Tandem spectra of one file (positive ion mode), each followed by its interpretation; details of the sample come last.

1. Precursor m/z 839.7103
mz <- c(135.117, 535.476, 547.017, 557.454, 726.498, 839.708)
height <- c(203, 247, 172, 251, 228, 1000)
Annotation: The ion is C52H96NaO6+. This ion alone may not settle the call. Observed at 46.3 min. Collision energy 30.

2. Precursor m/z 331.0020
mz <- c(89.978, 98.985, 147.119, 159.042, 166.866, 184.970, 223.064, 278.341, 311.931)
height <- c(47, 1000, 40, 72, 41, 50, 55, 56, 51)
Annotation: Likely inorganic or metal-containing ion. Estimated probability 0.65. Observed at 46.4 min. Collision energy 30.

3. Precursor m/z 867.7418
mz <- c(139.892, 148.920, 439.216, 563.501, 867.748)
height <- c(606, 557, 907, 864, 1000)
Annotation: The ion is C54H100NaO6+. This ion alone may not settle the call. Observed at 47.3 min. Collision energy 30.

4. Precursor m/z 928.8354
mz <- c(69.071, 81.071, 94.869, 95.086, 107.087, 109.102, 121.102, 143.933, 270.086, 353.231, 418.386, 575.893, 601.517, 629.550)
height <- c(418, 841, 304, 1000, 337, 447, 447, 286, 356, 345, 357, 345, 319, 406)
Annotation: Ion C59H110NO6+, likely [M+NH4]+ of C59H106O6; structure open. Likely class: Glycerolipids. A better scan would help confirm this. Estimated probability 0.93. Observed at 48.0 min. Collision energy 30.

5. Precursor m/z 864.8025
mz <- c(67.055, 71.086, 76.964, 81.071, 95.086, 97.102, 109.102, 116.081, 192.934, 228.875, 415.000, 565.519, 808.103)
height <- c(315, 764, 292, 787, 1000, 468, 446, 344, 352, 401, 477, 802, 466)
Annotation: Ion C54H106NO6+, likely [M+NH4]+ of C54H102O6; structure open. Likely class: Glycerolipids. A better scan would help confirm this. Estimated probability 0.92. Observed at 48.2 min. Collision energy 30.

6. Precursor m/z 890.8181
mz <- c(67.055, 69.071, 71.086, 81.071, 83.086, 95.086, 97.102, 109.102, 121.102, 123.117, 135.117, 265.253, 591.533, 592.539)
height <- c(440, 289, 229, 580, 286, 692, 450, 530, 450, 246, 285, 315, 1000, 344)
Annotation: Fragments: 109.102 C8H13+, 95.086 C7H11+, 81.071 C6H9+. The ion is C56H108NO6+. Likely class: Glycerolipids. Estimated probability 1.00. Observed at 48.3 min. Collision energy 30.

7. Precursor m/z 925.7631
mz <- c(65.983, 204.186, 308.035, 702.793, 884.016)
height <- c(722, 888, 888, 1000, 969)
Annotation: The ion is C57H106KO6+. This ion alone may not settle the call. Some main peaks are unassigned, so the spectrum may be mixed. Observed at 48.8 min. Collision energy 30.

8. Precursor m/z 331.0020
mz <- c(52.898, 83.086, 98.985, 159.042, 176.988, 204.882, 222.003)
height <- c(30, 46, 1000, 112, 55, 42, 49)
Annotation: Formula candidates: C8H8N2NaO11+ (66% of fragment height). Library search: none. Observed at 55.4 min. Collision energy 30.

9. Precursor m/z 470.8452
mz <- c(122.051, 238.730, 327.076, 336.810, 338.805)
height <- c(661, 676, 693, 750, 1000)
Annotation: Likely inorganic or metal-containing ion. Estimated probability 0.65. Observed at 56.6 min. Collision energy 30.

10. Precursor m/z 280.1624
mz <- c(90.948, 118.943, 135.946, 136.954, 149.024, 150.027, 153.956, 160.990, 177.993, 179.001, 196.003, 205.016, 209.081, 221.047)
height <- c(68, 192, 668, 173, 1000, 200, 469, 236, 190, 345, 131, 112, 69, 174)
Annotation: The ion is C16H23O4+. The selected precursor is its M+1 isotope peak. The spectrum may be mixed. Observed at 56.8 min. Collision energy 30.

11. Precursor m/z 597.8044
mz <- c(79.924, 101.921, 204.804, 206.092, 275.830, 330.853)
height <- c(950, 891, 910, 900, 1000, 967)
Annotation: Likely inorganic or metal-containing ion. Estimated probability 0.65. Observed at 59.0 min. Collision energy 30.

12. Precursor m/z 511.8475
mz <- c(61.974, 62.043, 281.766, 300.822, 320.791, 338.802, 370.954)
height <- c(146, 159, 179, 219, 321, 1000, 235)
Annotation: Likely inorganic or metal-containing ion. Estimated probability 0.65. Observed at 59.3 min. Collision energy 30.

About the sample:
Study organism: Reticulitermes speratus
Instrument: Q Exactive
This injection: tissue: Worker midgut content; organism: Reticulitermes speratus; isolate: WMC_MT552
Repository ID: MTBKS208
